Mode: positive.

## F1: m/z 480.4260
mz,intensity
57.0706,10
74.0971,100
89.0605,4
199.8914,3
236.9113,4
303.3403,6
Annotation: Ion formula probably C26H58NO6+. RT = 661 s.
Peaks:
- 57.0706: C4H9+

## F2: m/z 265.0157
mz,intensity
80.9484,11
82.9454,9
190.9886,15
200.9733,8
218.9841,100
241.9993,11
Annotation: Likely inorganic or metal-containing ion. RT = 676 s

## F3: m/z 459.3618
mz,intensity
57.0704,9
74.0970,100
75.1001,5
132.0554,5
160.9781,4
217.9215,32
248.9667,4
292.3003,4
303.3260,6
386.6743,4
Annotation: Low-mass fragments fit 74.0970 C4H12N+, 57.0704 C4H9+. No confident formula. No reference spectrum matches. RT = 611 s

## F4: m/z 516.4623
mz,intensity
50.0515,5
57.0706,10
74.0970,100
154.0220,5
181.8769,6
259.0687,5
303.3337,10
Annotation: Ion formula probably C30H62NO5+. This scan alone may not settle the call. RT = 666 s.
Peaks:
- 74.0970: C4H12N+
- 57.0706: C4H9+

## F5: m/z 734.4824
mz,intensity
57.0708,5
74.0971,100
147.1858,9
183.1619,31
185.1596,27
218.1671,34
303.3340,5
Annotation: Low-mass fragments fit 74.0971 C4H12N+. Formula candidates: C34H73NO13P+ (63% of fragment height). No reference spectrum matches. RT = 612 s

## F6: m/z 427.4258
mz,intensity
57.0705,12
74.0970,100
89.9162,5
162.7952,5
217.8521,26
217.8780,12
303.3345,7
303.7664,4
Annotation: Low-mass fragments fit 74.0970 C4H12N+, 57.0705 C4H9+. Formula candidates: C26H55N2O2+ (43% of fragment height). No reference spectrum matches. RT = 657 s

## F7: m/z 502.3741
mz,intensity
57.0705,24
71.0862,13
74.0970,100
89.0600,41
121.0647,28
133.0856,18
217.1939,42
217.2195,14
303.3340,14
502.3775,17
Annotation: Ion formula probably C27H52NO7+. RT = 621 s.
Peaks:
- 502.3775: C27H52NO7+ precursor
- 121.0647: C8H9O+
- 71.0862: C5H11+
- 57.0705: C4H9+

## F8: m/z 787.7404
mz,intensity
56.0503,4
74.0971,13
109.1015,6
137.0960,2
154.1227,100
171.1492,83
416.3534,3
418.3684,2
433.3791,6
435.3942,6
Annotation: Low-mass fragments fit 109.1015 C8H13+, 74.0971 C4H12N+. No confident formula. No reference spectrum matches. RT = 637 s

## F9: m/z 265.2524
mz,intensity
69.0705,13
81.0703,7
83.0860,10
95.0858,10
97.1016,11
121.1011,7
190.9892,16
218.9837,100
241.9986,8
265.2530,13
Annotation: Composition C18H33O+; not identified further. Much of the strong signal is not assigned to this ion. RT = 653 s

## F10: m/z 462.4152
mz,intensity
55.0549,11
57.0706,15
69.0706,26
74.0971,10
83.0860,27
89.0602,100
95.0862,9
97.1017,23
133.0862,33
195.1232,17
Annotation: [M+NH4]+ of C26H52O5; a weak lead is 2-[2-[2-(2-octadec-9-enoxyethoxy)ethoxy]ethoxy]ethanol, CCCCCCCCC=CCCCCCCCCOCCOCCOCCOCCO or something close to it. Class: Organooxygen compounds. RT = 686 s.
Peaks:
- 195.1232: C8H19O5+
- 97.1017: C7H13+
- 95.0862: C7H11+
- 83.0860: C6H11+
- 69.0706: C5H9+
- 57.0706: C4H9+
- 55.0549: C4H7+
Ranked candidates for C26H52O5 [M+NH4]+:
- 2-[2-[2-(2-octadec-9-enoxyethoxy)ethoxy]ethoxy]ethanol, CCCCCCCCC=CCCCCCCCCOCCOCCOCCOCCO 0.63
- other 0.37

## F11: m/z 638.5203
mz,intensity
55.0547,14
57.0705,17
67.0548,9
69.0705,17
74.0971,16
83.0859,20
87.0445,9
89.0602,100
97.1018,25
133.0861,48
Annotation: [M+NH4]+ of C34H68O9; a weak lead is CCCCCCCCC=CCCCCCCCCOCCOCCOCCOCCOCCOCCOCCOCCO or something close to it. RT = 683 s.
Peaks:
- 97.1018: C7H13+
- 87.0445: C4H7O2+
- 83.0859: C6H11+
- 69.0705: C5H9+
- 67.0548: C5H7+
- 57.0705: C4H9+
- 55.0547: C4H7+
Ranked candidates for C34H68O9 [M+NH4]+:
- CCCCCCCCC=CCCCCCCCCOCCOCCOCCOCCOCCOCCOCCOCCO 0.51
- CCCCCCCCC=CCCCCCCCCC(O)COCCOCCOCCOCCOCCOCCOCCO 0.06
- other 0.43

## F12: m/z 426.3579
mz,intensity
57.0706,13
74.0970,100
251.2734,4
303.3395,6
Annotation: Ion formula probably C25H48NO4+. RT = 622 s.
Peaks:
- 74.0970: C4H12N+
- 57.0706: C4H9+

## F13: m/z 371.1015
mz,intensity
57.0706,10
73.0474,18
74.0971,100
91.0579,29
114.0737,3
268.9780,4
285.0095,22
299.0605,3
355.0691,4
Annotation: Low-mass fragments fit 74.0971 C4H12N+. No confident formula. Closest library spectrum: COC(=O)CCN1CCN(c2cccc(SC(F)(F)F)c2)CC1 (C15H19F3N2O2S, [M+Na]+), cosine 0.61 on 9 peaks; too weak to name it. RT = 610 s

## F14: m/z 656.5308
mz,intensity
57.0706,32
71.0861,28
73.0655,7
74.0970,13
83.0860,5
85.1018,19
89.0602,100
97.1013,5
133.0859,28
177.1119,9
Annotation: Likely CCCCCCCCCCCCCCCCOCCOCCOCCOCCOCCOCCOCCOCCOCCO or a close isomer (C34H70O10, [M+NH4]+). Class: Organooxygen compounds. RT = 680 s.
Peaks:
- 97.1013: C7H13+
- 85.1018: C6H13+
- 83.0860: C6H11+
- 73.0655: C4H9O+
- 71.0861: C5H11+
- 57.0706: C4H9+
Ranked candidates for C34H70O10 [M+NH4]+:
- CCCCCCCCCCCCCCCCOCCOCCOCCOCCOCCOCCOCCOCCOCCO 0.71
- other 0.29

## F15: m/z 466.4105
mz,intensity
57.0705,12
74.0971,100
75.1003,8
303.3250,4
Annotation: Ion formula probably C25H56NO6+. This scan alone may not settle the call. RT = 612 s.
Peaks:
- 57.0705: C4H9+

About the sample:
Source given for the study: environmental samples
Acquired on: Q Exactive
Study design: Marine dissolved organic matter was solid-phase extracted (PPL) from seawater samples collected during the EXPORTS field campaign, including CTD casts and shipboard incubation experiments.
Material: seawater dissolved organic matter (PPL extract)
Method: LC-MS/MS positive mode, Q Exactive
Setting: CTD cast seawater
Dataset: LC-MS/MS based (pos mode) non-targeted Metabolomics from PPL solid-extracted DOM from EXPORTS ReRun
